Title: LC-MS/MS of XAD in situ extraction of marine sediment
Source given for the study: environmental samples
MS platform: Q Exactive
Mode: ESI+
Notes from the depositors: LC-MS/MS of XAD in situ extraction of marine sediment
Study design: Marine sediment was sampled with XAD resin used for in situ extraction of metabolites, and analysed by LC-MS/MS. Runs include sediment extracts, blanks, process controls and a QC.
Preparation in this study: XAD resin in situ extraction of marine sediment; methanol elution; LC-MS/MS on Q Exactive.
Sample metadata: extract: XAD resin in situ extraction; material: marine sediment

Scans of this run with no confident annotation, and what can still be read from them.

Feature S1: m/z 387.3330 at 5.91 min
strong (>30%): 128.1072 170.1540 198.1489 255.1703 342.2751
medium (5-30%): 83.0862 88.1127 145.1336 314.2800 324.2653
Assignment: Precursor loses C2H7N to 342.2751. By mass alone: 170.1540 C10H20NO+, 145.1336 C7H17N2O+, 128.1072 C7H14NO+, 88.1127 C5H14N+, 83.0862 C6H11+. Candidate ion formulas, none certain: C20H43N4O3+ (score 0.43, explains 82%).

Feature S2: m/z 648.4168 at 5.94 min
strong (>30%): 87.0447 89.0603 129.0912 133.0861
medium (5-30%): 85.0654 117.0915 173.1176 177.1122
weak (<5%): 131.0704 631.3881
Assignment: Tentatively C=CCOCCOCCOCCOCCOCCOCCOCCOCCOCCOCCOCCOCCOCCO (C29H58O14, [M+NH4]+).
Peak formulas, by exact mass: 177.1122 C8H17O4+; 173.1176 C9H17O3+; 133.0861 C6H13O3+; 131.0704 C6H11O3+; 129.0912 C7H13O2+; 117.0915 C6H13O2+; 89.0603 C4H9O2+; 87.0447 C4H7O2+; 85.0654 C5H9O+
Chance of each structure for C29H58O14 [M+NH4]+: C=CCOCCOCCOCCOCCOCCOCCOCCOCCOCCOCCOCCOCCOCCO 50%; C=C(C)OCCOCCOCCOCCOCCOCCOCCOCCOCCOCCOCCOCCOCCO (in silico) 3%; something else 47%

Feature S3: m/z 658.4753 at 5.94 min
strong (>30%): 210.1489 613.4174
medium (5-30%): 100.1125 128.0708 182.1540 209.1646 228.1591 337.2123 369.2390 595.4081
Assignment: By mass alone: 128.0708 C6H10NO2+, 100.1125 C6H14N+.

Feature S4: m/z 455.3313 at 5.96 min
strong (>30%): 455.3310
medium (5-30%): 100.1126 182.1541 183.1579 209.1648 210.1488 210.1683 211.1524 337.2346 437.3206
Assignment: Composition C24H44N3O5+; not identified further. The selected precursor is its M+1 isotope peak.

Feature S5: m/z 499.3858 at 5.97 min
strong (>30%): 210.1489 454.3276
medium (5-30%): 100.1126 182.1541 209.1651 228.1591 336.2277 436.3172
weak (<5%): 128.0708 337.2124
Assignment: By mass alone: 100.1126 C6H14N+. Candidate ion formulas, none certain: C26H51N4O5+ (score 0.43, explains 86%).

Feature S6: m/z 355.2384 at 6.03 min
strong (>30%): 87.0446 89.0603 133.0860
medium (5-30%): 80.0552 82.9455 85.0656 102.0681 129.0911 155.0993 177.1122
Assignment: By mass alone: 133.0860 C6H13O3+, 129.0911 C7H13O2+, 89.0603 C4H9O2+, 87.0446 C4H7O2+. Commonly read as 133.0860 (polyethylene glycol unit), 89.0603 (polyethylene glycol unit), though other structures fit.

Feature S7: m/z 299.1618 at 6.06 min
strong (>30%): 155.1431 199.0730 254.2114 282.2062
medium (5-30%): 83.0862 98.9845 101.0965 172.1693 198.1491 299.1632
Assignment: Best ion formula, uncertain: C12H28O6P+.
Peak formulas, by exact mass: 299.1632 C12H28O6P+ precursor; 199.0730 C6H16O5P+ (loss of C6H12O); 155.1431 C10H19O+ (loss of C2H9O5P); 101.0965 C6H13O+ (loss of C6H15O5P); 98.9845 H4O4P+; 83.0862 C6H11+

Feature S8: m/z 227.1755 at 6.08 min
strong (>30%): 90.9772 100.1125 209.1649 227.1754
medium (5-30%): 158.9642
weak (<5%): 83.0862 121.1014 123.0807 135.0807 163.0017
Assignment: Ion C12H23N2O2+, likely [M+H]+ of C12H22N2O2; structure open.
Peak formulas, by exact mass: 227.1754 C12H23N2O2+ precursor; 209.1649 C12H21N2O+ (loss of H2O); 100.1125 C6H14N+ (loss of C6H9NO2); 83.0862 C6H11+ (loss of C6H12N2O2)
Chance of each structure for C12H22N2O2 [M+H]+: 1,8-diazacyclotetradecane-2,7-dione, O=C1CCCCC(=O)NCCCCCCN1 37%; something else 63%

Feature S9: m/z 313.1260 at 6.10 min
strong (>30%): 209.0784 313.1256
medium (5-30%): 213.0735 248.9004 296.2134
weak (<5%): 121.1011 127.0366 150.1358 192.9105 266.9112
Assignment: Tentatively COC(=O)CC(C)OC(=O)CC(C)OC(=O)CC(C)O (C13H22O7, [M+Na]+).
Peak formulas, by exact mass: 313.1256 C13H22NaO7+ precursor; 213.0735 C8H14NaO5+ (loss of C5H8O2); 209.0784 C9H14NaO4+ (loss of C4H8O3); 127.0366 C4H8NaO3+ (loss of C9H14O4); 121.1011 C9H13+ (loss of C4H9NaO7)
Chance of each structure for C13H22O7 [M+Na]+: COC(=O)CC(C)OC(=O)CC(C)OC(=O)CC(C)O 55%; something else 45%

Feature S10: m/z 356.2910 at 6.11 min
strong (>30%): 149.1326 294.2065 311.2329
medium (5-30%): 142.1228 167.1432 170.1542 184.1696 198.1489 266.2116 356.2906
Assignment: Ion C19H38N3O3+, likely [M+H]+ of C19H37N3O3; structure open. A better scan would help confirm this.
Peak formulas, by exact mass: 356.2906 C19H38N3O3+ precursor; 311.2329 C17H31N2O3+ (loss of C2H7N); 266.2116 C16H28NO2+ (loss of C3H10N2O); 198.1489 C11H20NO2+ (loss of C8H18N2O); 184.1696 C11H22NO+ (loss of C8H16N2O2); 170.1542 C10H20NO+ (loss of C9H18N2O2); 167.1432 C11H19O+ (loss of C8H19N3O2); 149.1326 C11H17+; 142.1228 C8H16NO+

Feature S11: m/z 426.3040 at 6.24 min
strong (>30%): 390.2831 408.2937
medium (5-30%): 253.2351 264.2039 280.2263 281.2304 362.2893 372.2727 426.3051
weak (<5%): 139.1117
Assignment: Composition C23H41N2O5+; not identified further. The selected precursor is its M+1 isotope peak.

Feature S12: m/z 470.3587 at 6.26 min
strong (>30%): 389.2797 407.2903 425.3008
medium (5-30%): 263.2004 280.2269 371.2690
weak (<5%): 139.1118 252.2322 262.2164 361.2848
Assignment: Best ion formula, uncertain: C25H48N3O5+.
Peak formulas, by exact mass: 425.3008 C23H41N2O5+ (loss of C2H7N); 407.2903 C23H39N2O4+ (loss of C2H9NO); 389.2797 C23H37N2O3+ (loss of C2H11NO2); 371.2690 C23H35N2O2+ (loss of C2H13NO3); 280.2269 C17H30NO2+ (loss of C8H18N2O3); 263.2004 C17H27O2+; 252.2322 C16H30NO+; 139.1118 C9H15O+

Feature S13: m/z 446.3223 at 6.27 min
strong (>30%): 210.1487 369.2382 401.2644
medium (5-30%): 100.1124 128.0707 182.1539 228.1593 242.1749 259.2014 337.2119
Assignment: Precursor loses C2H7N to 401.2644. By mass alone: 128.0707 C6H10NO2+, 100.1124 C6H14N+. Candidate ion formulas, none certain: C22H44N3O6+ (score 0.16, explains 91%).

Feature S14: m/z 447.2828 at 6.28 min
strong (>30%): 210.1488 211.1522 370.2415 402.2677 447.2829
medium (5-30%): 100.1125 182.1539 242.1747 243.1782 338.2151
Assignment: Composition C23H40N2NaO5+; not identified further. This ion alone may not settle the call.

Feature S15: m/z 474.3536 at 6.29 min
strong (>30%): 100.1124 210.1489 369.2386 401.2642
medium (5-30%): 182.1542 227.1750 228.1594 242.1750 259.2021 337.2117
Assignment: By mass alone: 100.1124 C6H14N+.
